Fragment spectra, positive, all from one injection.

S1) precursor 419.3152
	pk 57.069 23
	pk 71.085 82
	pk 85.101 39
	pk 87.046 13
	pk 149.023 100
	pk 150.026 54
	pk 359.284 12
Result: Fragments with one fitting formula: 85.101 C6H13+, 71.085 C5H11+. It comes off at 13.1 min.

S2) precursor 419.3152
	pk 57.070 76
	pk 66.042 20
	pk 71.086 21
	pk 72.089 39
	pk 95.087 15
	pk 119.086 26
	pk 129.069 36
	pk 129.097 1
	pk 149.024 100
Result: Tentatively Diisononyl phthalate, CC(C)CCCCCCOC(=O)c1ccccc1C(=O)OCCCCCCC(C)C or a related isomer (C26H42O4, [M+H]+). Likely class: Benzene and substituted derivatives. (p = 0.64). It comes off at 13.1 min.
Peak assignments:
m/z 57.070 C4H9+
m/z 71.086 C5H11+
m/z 119.086 C9H11+
m/z 149.024 C8H5O3+
Candidates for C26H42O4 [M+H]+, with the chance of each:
Diisononyl phthalate, CC(C)CCCCCCOC(=O)c1ccccc1C(=O)OCCCCCCC(C)C 0.28
Bis(3,5,5-trimethylhexyl) phthalate, CC(CCOC(=O)c1ccccc1C(=O)OCCC(C)CC(C)(C)C)CC(C)(C)C 0.09
CC(C)CCCCCCCOC(=O)c1ccccc1C(=O)OCCCCCC(C)C 0.06
Dinonyl phthalate, CCCCCCCCCOC(=O)c1ccccc1C(=O)OCCCCCCCCC 0.03
bis(2,6-dimethylheptyl) benzene-1,2-dicarboxylate, CC(C)CCCC(C)COC(=O)c1ccccc1C(=O)OCC(C)CCCC(C)C 0.03
not listed 0.51

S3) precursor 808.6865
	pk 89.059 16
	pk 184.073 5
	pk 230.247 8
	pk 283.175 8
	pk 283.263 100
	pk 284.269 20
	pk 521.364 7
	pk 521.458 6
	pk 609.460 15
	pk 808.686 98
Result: Likely CCCCCCCCCCCCCCCC(=O)OCCOCCOCCOCCOCCOCCOCCOCCOCCCCCCCCCCCCC or a close isomer (C45H90O10, [M+NH4]+). (p = 0.71). It comes off at 13.1 min.
Peak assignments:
m/z 230.247 C14H32NO+
m/z 283.175 C12H27O7+
m/z 283.263 C18H35O2+
m/z 609.460 C32H65O10+
m/z 808.686 C45H94NO10+ (precursor)
Candidates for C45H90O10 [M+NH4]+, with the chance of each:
CCCCCCCCCCCCCCCC(=O)OCCOCCOCCOCCOCCOCCOCCOCCOCCCCCCCCCCCCC 0.71
not listed 0.29

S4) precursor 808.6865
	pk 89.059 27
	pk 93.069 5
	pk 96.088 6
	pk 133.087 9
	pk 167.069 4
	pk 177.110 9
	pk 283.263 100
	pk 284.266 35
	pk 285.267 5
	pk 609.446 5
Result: Best ion formula, uncertain: C45H94NO10+. (p = 0.59). It comes off at 13.1 min.
Peak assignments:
m/z 93.069 C7H9+
m/z 283.263 C18H35O2+
Candidates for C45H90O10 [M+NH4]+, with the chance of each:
CCCCCCCCCCCCCCCC(=O)OCCOCCOCCOCCOCCOCCOCCOCCOCCCCCCCCCCCCC 0.48
not listed 0.52

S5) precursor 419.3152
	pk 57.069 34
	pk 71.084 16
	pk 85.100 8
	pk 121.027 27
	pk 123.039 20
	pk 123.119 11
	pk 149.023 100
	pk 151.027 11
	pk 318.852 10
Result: Tentatively Diisononyl phthalate, CC(C)CCCCCCOC(=O)c1ccccc1C(=O)OCCCCCCC(C)C or a related isomer (C26H42O4, [M+H]+). Likely class: Benzene and substituted derivatives. A better scan would help confirm this. (p = 0.59). It comes off at 13.1 min.
Peak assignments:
m/z 57.069 C4H9+
m/z 85.100 C6H13+
m/z 149.023 C8H5O3+
Candidates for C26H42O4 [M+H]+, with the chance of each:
Diisononyl phthalate, CC(C)CCCCCCOC(=O)c1ccccc1C(=O)OCCCCCCC(C)C 0.23
Bis(3,5,5-trimethylhexyl) phthalate, CC(CCOC(=O)c1ccccc1C(=O)OCCC(C)CC(C)(C)C)CC(C)(C)C 0.09
CC(C)CCCCCCCCOC(=O)c1ccccc1C(=O)OCCCCC(C)C 0.07
CC(C)CCCCCCCOC(=O)c1ccccc1C(=O)OCCCCCC(C)C 0.05
bis(2,6-dimethylheptyl) benzene-1,2-dicarboxylate, CC(C)CCCC(C)COC(=O)c1ccccc1C(=O)OCC(C)CCCC(C)C 0.03
not listed 0.53

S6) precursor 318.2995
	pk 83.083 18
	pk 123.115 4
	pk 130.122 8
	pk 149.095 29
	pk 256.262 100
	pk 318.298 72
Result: Formula candidates: C18H40NO3+, score 0.64. If C18H40NO3+: peaks explained: 256.262 C16H34NO+, 130.122 C7H16NO+. It comes off at 13.1 min.

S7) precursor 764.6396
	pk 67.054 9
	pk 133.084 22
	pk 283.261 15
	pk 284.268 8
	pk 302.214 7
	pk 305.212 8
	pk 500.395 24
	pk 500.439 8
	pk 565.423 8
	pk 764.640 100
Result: Best ion formula, uncertain: C46H86NO7+. A better scan would help confirm this. It comes off at 13.2 min.

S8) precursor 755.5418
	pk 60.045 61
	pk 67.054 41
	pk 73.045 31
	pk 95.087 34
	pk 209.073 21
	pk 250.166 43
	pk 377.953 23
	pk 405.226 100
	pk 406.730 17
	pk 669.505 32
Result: Fragments with one fitting formula: 67.054 C5H7+, 60.045 C2H6NO+. It comes off at 13.2 min.

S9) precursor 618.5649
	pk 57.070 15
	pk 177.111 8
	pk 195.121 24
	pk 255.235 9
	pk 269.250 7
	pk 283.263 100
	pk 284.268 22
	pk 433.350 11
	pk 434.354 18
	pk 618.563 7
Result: Formula candidates: C36H76NO6+, score 0.54. If right, neutral C36H72O6, [M+NH4]+. If C36H76NO6+: peaks explained: 433.350 C24H49O6+, 283.263 C18H35O2+, 195.121 C8H19O5+, 57.070 C4H9+. It comes off at 13.2 min.

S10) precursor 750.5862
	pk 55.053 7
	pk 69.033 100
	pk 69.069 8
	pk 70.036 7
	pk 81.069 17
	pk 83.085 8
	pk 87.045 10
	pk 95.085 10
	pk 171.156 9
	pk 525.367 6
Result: Fragments with one fitting formula: 95.085 C7H11+, 83.085 C6H11+, 81.069 C6H9+, 69.069 C5H9+. It comes off at 13.2 min.

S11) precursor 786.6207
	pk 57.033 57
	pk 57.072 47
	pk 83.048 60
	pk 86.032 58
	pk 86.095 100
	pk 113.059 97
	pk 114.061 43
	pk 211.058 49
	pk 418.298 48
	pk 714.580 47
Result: Best ion formula, uncertain: C46H85NNaO7+. Another ion of the same compound would help confirm this. (p = 0.76). It comes off at 13.2 min.
Peak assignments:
m/z 57.033 C3H5O+
m/z 113.059 C6H9O2+
m/z 211.058 C8H12NaO5+

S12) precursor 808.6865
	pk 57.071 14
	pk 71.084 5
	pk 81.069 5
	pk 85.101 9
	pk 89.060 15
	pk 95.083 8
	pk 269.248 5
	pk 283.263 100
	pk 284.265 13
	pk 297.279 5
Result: Best ion formula, uncertain: C45H94NO10+. (p = 0.59). It comes off at 13.2 min.
Peak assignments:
m/z 57.071 C4H9+
m/z 85.101 C6H13+
m/z 269.248 C17H33O2+
m/z 283.263 C18H35O2+
m/z 297.279 C19H37O2+
Candidates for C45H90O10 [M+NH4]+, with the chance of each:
CCCCCCCCCCCCCCCC(=O)OCCOCCOCCOCCOCCOCCOCCOCCOCCCCCCCCCCCCC 0.48
not listed 0.52

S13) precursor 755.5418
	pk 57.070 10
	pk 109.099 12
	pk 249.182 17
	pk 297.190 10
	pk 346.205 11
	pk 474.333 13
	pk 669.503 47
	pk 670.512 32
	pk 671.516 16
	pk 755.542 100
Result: Fragments with one fitting formula: 57.070 C4H9+. It comes off at 13.2 min.

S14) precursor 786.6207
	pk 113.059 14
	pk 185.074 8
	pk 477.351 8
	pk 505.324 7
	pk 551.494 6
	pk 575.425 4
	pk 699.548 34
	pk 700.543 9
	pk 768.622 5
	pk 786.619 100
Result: Best ion formula, uncertain: C46H85NNaO7+. Another ion of the same compound would help confirm this. It comes off at 13.2 min.

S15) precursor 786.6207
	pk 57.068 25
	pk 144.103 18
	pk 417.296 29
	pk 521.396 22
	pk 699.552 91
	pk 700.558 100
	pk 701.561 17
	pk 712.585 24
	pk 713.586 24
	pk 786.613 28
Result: Best ion formula, uncertain: C46H85NNaO7+. Another ion of the same compound would help confirm this. (p = 0.73). It comes off at 13.2 min.
Peak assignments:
m/z 144.103 C7H14NO2+
m/z 417.296 C24H42NaO4+
m/z 700.558 C42H77NaO6+•
m/z 786.613 C46H85NNaO7+ (precursor)

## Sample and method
Source: Tunicata
Mass spectrometer: 6545 Q-TOF LC/MS
Preparation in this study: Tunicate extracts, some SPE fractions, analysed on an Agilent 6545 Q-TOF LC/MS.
Material: tunicate
Method: Agilent 6545 Q-TOF LC/MS
Data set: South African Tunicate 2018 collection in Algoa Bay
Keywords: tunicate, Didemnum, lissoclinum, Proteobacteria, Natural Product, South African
